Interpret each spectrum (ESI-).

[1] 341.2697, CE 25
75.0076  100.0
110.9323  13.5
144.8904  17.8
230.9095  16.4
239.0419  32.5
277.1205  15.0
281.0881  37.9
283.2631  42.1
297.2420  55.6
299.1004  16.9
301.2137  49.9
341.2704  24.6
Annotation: Best ion formula, uncertain: C20H37O4-. This ion alone may not settle the call. The spectrum may be mixed. Retention time: 18.2 min.

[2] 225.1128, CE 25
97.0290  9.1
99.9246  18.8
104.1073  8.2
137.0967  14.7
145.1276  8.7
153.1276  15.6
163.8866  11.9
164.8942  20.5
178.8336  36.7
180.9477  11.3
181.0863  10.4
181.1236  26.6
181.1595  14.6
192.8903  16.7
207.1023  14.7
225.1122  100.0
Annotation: Mass differences fit H2O to 207.1023, CO2 to 181.1236. Formula: undetermined. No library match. The spectrum may be mixed. Retention time: 18.2 min.

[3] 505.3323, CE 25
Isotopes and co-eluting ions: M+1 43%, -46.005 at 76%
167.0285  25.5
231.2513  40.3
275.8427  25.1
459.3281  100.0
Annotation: Best ion formula, uncertain: C33H45O4-. Retention time: 18.2 min.

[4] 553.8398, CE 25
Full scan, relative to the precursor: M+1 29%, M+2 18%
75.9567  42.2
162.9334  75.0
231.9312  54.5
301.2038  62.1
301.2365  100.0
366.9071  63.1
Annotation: Reads as inorganic or metal-containing ion. This scan alone may not settle the call. Retention time: 18.2 min.

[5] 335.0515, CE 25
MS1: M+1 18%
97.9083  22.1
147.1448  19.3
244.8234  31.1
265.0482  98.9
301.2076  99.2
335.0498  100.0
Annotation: Composition C15H9F6O2-; not identified further. Retention time: 18.2 min.

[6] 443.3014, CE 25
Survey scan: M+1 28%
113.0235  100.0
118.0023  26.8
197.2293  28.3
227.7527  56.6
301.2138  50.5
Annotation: Best ion formula, uncertain: C24H43O7-. This scan alone may not settle the call. Some main peaks are unassigned, so the spectrum may be mixed. Retention time: 18.1 min.

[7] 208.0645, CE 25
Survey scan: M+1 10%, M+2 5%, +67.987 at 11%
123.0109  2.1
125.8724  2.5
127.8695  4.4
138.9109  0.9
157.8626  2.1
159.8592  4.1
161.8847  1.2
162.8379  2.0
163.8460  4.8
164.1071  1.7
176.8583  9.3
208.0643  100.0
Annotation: Reads as inorganic or metal-containing ion. Retention time: 18.1 min.

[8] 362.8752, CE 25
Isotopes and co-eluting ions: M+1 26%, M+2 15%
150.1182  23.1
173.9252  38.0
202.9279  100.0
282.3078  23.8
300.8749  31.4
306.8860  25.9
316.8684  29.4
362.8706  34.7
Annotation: Reads as inorganic or metal-containing ion. Retention time: 18.2 min.

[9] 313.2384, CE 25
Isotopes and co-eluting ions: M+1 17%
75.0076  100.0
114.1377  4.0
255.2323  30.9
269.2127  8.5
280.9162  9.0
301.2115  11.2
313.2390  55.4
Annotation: Likely formula C18H34O4 ([M-H]-, ion C18H33O4-). Retention time: 18.2 min.

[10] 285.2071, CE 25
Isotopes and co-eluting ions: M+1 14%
75.0078  25.3 (C2H3O3-)
101.8510  8.8
159.9675  8.5
227.2009  11.1 (C14H27O2- (C2H2O2 lost))
267.1965  10.4 (C16H27O3- (H2O lost))
285.2073  100.0 (C16H29O4- precursor)
Annotation: Likely formula C16H30O4 ([M-H]-, ion C16H29O4-). Retention time: 18.1 min.
Candidates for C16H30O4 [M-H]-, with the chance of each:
- 2-tetradecanoyloxyacetic acid, CCCCCCCCCCCCCC(=O)OCC(=O)O: 0.35
- other: 0.65

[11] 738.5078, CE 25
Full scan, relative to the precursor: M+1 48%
255.2320  55.4 (C16H31O2-)
284.3298  16.8
301.2199  24.3
303.2333  100.0 (C20H31O2-)
557.4924  20.1 (C37H65O3-)
Annotation: Likely the lipid PE 36:4 (C41H74NO8P, [M-H]-). Retention time: 18.2 min.

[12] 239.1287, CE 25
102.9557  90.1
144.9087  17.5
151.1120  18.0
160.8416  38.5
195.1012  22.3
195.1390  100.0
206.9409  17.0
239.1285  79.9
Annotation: Best ion formula, uncertain: C13H19O4-. The call may need more than this one scan. The spectrum may be mixed. Retention time: 18.1 min.

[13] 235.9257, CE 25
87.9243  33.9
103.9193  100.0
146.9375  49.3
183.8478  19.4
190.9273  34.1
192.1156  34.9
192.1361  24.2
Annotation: Reads as inorganic or metal-containing ion. The spectrum may be mixed. Retention time: 18.1 min.

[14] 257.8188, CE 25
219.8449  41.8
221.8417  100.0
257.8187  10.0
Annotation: Reads as inorganic or metal-containing ion. Retention time: 18.3 min.

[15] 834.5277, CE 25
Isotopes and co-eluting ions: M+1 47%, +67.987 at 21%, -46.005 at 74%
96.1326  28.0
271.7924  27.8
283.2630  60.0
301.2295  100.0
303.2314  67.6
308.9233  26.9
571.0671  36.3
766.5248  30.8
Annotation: Best ion formula, uncertain: C46H77NO10P-. This scan alone may not settle the call. Retention time: 18.2 min.

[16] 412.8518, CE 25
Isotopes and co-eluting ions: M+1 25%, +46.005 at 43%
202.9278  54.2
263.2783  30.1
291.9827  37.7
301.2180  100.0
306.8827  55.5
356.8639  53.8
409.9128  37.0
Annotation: Reads as inorganic or metal-containing ion. Retention time: 18.2 min.

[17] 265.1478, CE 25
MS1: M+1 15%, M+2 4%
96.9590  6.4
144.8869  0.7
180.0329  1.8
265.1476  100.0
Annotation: Best ion formula, uncertain: C12H25O4S-. Retention time: 18.2 min.

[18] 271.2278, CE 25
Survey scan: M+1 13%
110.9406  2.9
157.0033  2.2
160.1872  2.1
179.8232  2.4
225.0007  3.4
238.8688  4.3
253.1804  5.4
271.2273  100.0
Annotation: Composition C16H31O3-; not identified further. This scan alone may not settle the call. Retention time: 18.1 min.

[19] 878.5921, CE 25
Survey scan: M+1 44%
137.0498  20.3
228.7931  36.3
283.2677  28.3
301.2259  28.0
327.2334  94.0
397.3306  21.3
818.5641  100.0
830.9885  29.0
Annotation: Composition C49H85NO10P-; not identified further. This scan alone may not settle the call. Retention time: 18.1 min.

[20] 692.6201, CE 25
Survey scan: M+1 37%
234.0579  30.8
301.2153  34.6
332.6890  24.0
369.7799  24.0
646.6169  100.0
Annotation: Composition C43H82NO5-; not identified further. Retention time: 18.2 min.

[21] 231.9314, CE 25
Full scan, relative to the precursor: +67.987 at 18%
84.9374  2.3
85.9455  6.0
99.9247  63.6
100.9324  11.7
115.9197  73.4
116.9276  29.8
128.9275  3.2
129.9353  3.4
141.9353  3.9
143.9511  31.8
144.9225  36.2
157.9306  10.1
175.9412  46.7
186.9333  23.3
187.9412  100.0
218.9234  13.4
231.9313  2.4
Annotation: Reads as inorganic or metal-containing ion. Retention time: 18.1 min.

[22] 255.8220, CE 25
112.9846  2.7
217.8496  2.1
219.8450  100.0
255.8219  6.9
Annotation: Reads as inorganic or metal-containing ion. This scan alone may not settle the call. Retention time: 18.2 min.

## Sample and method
Organism: Mus musculus
Mass spectrometer: Thermo Q Exactive Plus Orbitrap
Study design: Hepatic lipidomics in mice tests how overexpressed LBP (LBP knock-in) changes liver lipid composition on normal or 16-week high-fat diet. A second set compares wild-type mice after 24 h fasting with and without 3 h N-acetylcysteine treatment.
Sample metadata: time: 3 h NAC; genotype: wild type; material: liver; method: negative mode, reversed phase C18; treatment: 24 h fasting then N-acetylcysteine
Study: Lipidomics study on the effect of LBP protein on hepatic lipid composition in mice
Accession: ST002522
